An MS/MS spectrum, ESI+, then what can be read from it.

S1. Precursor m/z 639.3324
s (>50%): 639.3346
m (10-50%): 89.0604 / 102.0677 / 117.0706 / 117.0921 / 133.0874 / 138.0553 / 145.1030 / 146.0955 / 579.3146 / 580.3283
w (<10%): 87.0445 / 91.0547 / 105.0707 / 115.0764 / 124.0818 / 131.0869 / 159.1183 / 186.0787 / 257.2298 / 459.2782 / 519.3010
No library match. No formula scored well. Retention time: 329 s.

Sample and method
Species: Zea mays with Bacillus subtilis
MS platform: Q-Exactive
Preparation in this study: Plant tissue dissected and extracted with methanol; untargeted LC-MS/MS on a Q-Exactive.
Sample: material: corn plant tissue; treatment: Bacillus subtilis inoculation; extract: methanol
Data set: Corn-Bacillus Interaction V
Tags: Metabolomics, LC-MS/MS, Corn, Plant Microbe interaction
